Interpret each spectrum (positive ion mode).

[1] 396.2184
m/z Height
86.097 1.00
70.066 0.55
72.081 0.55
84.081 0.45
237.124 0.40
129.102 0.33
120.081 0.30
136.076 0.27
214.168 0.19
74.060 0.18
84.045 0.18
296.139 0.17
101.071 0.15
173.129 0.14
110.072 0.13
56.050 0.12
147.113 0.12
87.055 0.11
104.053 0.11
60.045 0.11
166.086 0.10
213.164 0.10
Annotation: Low-mass fragments fit 120.081 C8H10N+, 101.071 C4H9N2O+, 87.055 C3H7N2O+, 86.097 C5H12N+, 84.081 C5H10N+, 84.045 C4H6NO+, 74.060 C3H8NO+, 72.081 C4H10N+, 70.066 C4H8N+, 60.045 C2H6NO+, 56.050 C3H6N+. Possible markers: 120.081 (phenylalanine immonium), 86.097 (leucine or isoleucine immonium), 84.081 (lysine or pipecolate immonium). Retention 2.0 min.

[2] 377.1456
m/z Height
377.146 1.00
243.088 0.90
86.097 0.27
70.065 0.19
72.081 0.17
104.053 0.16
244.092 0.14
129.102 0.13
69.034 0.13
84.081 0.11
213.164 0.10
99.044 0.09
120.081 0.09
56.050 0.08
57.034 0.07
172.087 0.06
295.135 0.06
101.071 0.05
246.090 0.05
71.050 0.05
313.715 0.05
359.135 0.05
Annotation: [M+H]+ of C17H20N4O6, probably Riboflavin, Cc1cc2nc3c(=O)[nH]c(=O)nc-3n(CC(O)C(O)C(O)CO)c2cc1C. Class: Pteridines and derivatives. Confidence 0.79. Retention 2.1 min.
Annotated peaks: 56.050: C3H6N+; 57.034: C3H5O+; 69.034: C4H5O+; 70.065: C4H8N+; 71.050: C4H7O+; 72.081: C4H10N+; 84.081: C5H10N+; 86.097: C5H12N+; 99.044: C5H7O2+; 101.071: C4H9N2O+; 120.081: C8H10N+; 129.102: C6H13N2O+; 172.087: C10H10N3+; 359.135: C17H19N4O5+ loss of H2O; 377.146: C17H21N4O6+ precursor
Chance of each structure for C17H20N4O6 [M+H]+: Riboflavin, Cc1cc2nc3c(=O)[nH]c(=O)nc-3n(CC(O)C(O)C(O)CO)c2cc1C (0.79); Cc1cc2nc3[nH]c(=O)n(CC(O)C(O)C(O)CO)c(=O)c3nc2cc1C (0.04); none of these (0.17)

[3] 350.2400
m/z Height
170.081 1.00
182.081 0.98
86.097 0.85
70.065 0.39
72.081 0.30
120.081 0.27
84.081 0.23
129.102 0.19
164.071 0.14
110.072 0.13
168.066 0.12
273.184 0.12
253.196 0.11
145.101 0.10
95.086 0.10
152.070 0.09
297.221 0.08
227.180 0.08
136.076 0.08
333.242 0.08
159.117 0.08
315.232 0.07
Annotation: Low-mass fragments fit 145.101 C11H13+, 120.081 C8H10N+, 95.086 C7H11+, 86.097 C5H12N+, 84.081 C5H10N+, 72.081 C4H10N+, 70.065 C4H8N+. Possible markers: 120.081 (phenylalanine immonium), 86.097 (leucine or isoleucine immonium), 84.081 (lysine or pipecolate immonium). Retention 2.1 min.

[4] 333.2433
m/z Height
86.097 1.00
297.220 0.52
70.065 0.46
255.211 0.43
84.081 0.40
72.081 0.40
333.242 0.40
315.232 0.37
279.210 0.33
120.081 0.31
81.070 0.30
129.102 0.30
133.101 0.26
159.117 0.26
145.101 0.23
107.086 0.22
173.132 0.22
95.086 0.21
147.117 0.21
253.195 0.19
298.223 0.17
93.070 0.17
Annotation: Precursor loses H2O to 315.232. Low-mass fragments fit 159.117 C12H15+, 147.117 C11H15+, 145.101 C11H13+, 133.101 C10H13+, 120.081 C8H10N+, 107.086 C8H11+, 95.086 C7H11+, 93.070 C7H9+, 86.097 C5H12N+, 84.081 C5H10N+, 81.070 C6H9+, 72.081 C4H10N+, 70.065 C4H8N+. Possible markers: 120.081 (phenylalanine immonium), 86.097 (leucine or isoleucine immonium), 84.081 (lysine or pipecolate immonium). Retention 2.1 min.

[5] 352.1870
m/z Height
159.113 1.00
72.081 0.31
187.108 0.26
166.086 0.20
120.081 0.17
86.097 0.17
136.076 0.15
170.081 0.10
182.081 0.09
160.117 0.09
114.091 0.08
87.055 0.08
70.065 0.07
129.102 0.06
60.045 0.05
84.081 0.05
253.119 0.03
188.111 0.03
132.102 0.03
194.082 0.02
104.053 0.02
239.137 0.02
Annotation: Tentatively Val-Ser-Phe, CC(C)C(N)C(=O)NC(CO)C(=O)NC(Cc1ccccc1)C(=O)O or a related isomer (C17H25N3O5, [M+H]+). Class: Polypeptides. Confidence 0.69. Retention 2.1 min.
Annotated peaks: 60.045: C2H6NO+; 70.065: C4H8N+; 72.081: C4H10N+; 84.081: C5H10N+; 86.097: C5H12N+; 87.055: C3H7N2O+; 114.091: C6H12NO+; 120.081: C8H10N+; 129.102: C6H13N2O+; 136.076: C8H10NO+; 159.113: C7H15N2O2+; 166.086: C9H12NO2+; 170.081: C8H12NO3+; 182.081: C9H12NO3+; 187.108: C8H15N2O3+
Chance of each structure for C17H25N3O5 [M+H]+: Val-Ser-Phe, CC(C)C(N)C(=O)NC(CO)C(=O)NC(Cc1ccccc1)C(=O)O (0.69); Ser-Val-Phe, CC(C)C(NC(=O)C(N)CO)C(=O)NC(Cc1ccccc1)C(=O)O (0.04); none of these (0.27)

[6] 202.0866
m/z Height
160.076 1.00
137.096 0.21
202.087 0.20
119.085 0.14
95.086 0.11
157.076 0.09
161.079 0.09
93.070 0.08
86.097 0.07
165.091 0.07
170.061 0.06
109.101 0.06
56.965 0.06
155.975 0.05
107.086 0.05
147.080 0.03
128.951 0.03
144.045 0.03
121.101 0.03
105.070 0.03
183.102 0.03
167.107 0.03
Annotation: Tentative composition C12H12NO2+. A better scan would help confirm this. Confidence 0.78. Retention 2.1 min.
Annotated peaks: 93.070: C7H9+; 119.085: C9H11+ loss of C3HNO2; 160.076: C10H10NO+ loss of C2H2O; 170.061: C11H8NO+ loss of CH4O; 202.087: C12H12NO2+ precursor

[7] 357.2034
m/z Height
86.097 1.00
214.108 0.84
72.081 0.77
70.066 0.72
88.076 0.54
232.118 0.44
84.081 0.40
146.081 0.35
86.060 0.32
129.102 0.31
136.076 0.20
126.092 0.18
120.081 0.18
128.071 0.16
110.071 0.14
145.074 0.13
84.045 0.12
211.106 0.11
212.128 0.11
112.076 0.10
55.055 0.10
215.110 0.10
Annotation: Low-mass fragments fit 146.081 C6H12NO3+, 120.081 C8H10N+, 88.076 C4H10NO+, 86.097 C5H12N+, 86.060 C4H8NO+, 84.081 C5H10N+, 84.045 C4H6NO+, 72.081 C4H10N+, 70.066 C4H8N+, 55.055 C4H7+. Possible markers: 120.081 (phenylalanine immonium), 86.097 (leucine or isoleucine immonium), 84.081 (lysine or pipecolate immonium). Tentative formulas, best first: C17H29N2O6+, score 0.11. Retention 2.1 min.

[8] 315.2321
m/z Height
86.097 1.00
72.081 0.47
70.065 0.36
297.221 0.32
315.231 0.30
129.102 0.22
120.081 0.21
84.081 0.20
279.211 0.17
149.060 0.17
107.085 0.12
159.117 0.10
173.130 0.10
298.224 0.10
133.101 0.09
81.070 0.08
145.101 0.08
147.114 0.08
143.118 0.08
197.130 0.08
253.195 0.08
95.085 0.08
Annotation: Precursor loses H2O to 297.221, 2 H2O to 279.211. Low-mass fragments fit 159.117 C12H15+, 145.101 C11H13+, 133.101 C10H13+, 107.085 C8H11+, 95.085 C7H11+, 86.097 C5H12N+, 84.081 C5H10N+, 81.070 C6H9+, 72.081 C4H10N+, 70.065 C4H8N+. Possible markers: 86.097 (leucine or isoleucine immonium), 84.081 (lysine or pipecolate immonium), 70.065 (proline immonium). Retention 2.1 min.

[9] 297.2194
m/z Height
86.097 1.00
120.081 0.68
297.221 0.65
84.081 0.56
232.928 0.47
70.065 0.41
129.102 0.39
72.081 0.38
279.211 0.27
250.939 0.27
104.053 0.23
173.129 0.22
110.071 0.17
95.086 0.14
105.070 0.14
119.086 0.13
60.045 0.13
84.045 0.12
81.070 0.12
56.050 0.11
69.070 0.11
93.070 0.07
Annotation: Low-mass fragments fit 120.081 C8H10N+, 119.086 C9H11+, 105.070 C8H9+, 95.086 C7H11+, 93.070 C7H9+, 86.097 C5H12N+, 84.081 C5H10N+, 84.045 C4H6NO+, 81.070 C6H9+, 72.081 C4H10N+, 70.065 C4H8N+, 69.070 C5H9+, 60.045 C2H6NO+, 56.050 C3H6N+. Possible markers: 120.081 (phenylalanine immonium), 86.097 (leucine or isoleucine immonium), 84.081 (lysine or pipecolate immonium). Tentative formulas, best first: C16H29N2O3+, score 0.46. Retention 2.1 min.

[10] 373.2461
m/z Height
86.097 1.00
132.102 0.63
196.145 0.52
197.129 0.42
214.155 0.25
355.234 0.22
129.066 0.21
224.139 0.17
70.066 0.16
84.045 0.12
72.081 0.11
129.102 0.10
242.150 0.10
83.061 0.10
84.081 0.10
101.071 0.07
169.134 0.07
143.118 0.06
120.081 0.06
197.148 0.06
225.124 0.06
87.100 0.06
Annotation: Precursor loses H2O to 355.234. Low-mass fragments fit 120.081 C8H10N+, 101.071 C4H9N2O+, 86.097 C5H12N+, 84.081 C5H10N+, 84.045 C4H6NO+, 83.061 C4H7N2+, 72.081 C4H10N+, 70.066 C4H8N+. Possible markers: 86.097 (leucine or isoleucine immonium), 70.066 (proline immonium). Tentative formulas, best first: C22H33N2O3+, score 0.44. Retention 2.1 min.

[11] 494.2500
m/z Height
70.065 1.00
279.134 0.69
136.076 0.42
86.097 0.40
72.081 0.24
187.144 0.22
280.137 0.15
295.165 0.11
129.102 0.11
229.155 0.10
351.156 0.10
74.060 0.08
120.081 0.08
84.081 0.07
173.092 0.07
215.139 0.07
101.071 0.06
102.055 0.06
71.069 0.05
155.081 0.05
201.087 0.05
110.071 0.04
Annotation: Low-mass fragments fit 120.081 C8H10N+, 102.055 C4H8NO2+, 101.071 C4H9N2O+, 86.097 C5H12N+, 84.081 C5H10N+, 74.060 C3H8NO+, 72.081 C4H10N+, 70.065 C4H8N+. Possible markers: 86.097 (leucine or isoleucine immonium), 70.065 (proline immonium). Retention 2.1 min.

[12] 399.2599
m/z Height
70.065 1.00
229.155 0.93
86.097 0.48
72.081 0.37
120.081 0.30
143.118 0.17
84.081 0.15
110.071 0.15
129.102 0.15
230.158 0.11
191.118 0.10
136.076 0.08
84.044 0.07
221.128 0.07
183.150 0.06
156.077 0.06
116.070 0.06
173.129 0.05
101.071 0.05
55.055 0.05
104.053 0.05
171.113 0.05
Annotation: Tentatively CCC(C)C(NC(=O)C1CCCN1C(=O)C(NC(=O)C(C)N)C(C)C)C(=O)O or a related isomer (C19H34N4O5, [M+H]+). Class: Polypeptides. Confidence 0.52. Retention 2.1 min.
Annotated peaks: 55.055: C4H7+; 70.065: C4H8N+; 72.081: C4H10N+; 84.044: C4H6NO+; 84.081: C5H10N+; 86.097: C5H12N+; 101.071: C4H9N2O+; 110.071: C5H8N3+; 116.070: C5H10NO2+; 120.081: C8H10N+; 129.102: C6H13N2O+; 136.076: C8H10NO+; 143.118: C7H15N2O+; 156.077: C6H10N3O2+; 171.113: C8H15N2O2+; 173.129: C8H17N2O2+; 183.150: C10H19N2O+; 191.118: C11H15N2O+; 221.128: C12H17N2O2+; 229.155: C11H21N2O3+
Chance of each structure for C19H34N4O5 [M+H]+: CCC(C)C(NC(=O)C1CCCN1C(=O)C(NC(=O)C(C)N)C(C)C)C(=O)O (0.12); CCC(C)C(NC(=O)C1CCCN1C(=O)C(C)NC(=O)C(N)C(C)C)C(=O)O (in silico) (0.04); none of these (0.84)

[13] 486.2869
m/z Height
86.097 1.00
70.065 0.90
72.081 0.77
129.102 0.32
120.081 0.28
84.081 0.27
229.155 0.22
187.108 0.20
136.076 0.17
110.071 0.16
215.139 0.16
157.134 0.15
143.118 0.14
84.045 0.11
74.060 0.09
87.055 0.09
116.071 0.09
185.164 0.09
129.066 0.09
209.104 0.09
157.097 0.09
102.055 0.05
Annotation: Low-mass fragments fit 129.066 C5H9N2O2+, 120.081 C8H10N+, 116.071 C5H10NO2+, 102.055 C4H8NO2+, 87.055 C3H7N2O+, 86.097 C5H12N+, 84.081 C5H10N+, 84.045 C4H6NO+, 74.060 C3H8NO+, 72.081 C4H10N+, 70.065 C4H8N+. Possible markers: 120.081 (phenylalanine immonium), 86.097 (leucine or isoleucine immonium), 84.081 (lysine or pipecolate immonium). Tentative formulas, best first: C29H36N5O2+, score 0.16. Retention 2.1 min.

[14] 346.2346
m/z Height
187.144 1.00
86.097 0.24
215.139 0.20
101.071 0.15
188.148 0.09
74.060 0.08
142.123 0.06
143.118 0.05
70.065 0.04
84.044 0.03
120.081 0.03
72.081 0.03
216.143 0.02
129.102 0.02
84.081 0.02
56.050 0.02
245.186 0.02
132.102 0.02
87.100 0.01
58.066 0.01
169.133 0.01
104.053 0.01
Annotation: Tentatively Thr-Leu-Ile, CCC(C)C(NC(=O)C(CC(C)C)NC(=O)C(N)C(C)O)C(=O)O or a related isomer (C16H31N3O5, [M+H]+). Class: Polypeptides. Confidence 0.52. Retention 2.1 min.
Annotated peaks: 74.060: C3H8NO+; 86.097: C5H12N+; 101.071: C4H9N2O+; 142.123: C8H16NO+; 143.118: C7H15N2O+; 187.144: C9H19N2O2+; 215.139: C10H19N2O3+
Chance of each structure for C16H31N3O5 [M+H]+: Thr-Ile-Ile, CCC(C)C(NC(=O)C(NC(=O)C(N)C(C)O)C(C)CC)C(=O)O (0.13); Thr-Ile-Leu, CCC(C)C(NC(=O)C(N)C(C)O)C(=O)NC(CC(C)C)C(=O)O (0.07); Thr-Leu-Ile, CCC(C)C(NC(=O)C(CC(C)C)NC(=O)C(N)C(C)O)C(=O)O (0.05); none of these (0.75)

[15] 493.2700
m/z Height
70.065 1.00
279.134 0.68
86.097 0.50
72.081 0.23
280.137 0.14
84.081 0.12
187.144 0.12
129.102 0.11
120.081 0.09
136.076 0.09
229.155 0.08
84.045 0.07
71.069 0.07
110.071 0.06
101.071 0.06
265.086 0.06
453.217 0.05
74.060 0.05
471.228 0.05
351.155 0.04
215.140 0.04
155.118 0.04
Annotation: Low-mass fragments fit 120.081 C8H10N+, 101.071 C4H9N2O+, 86.097 C5H12N+, 84.081 C5H10N+, 84.045 C4H6NO+, 72.081 C4H10N+, 70.065 C4H8N+. Possible markers: 86.097 (leucine or isoleucine immonium), 70.065 (proline immonium). Tentative formulas, best first: C29H37N2O5+, score 0.29. Retention 2.1 min.

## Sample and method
Sample origin: Rattus norvegicus
Acquired on: Q Exactive
Run details: material: feces
Study: ONR RatStudy
Accession: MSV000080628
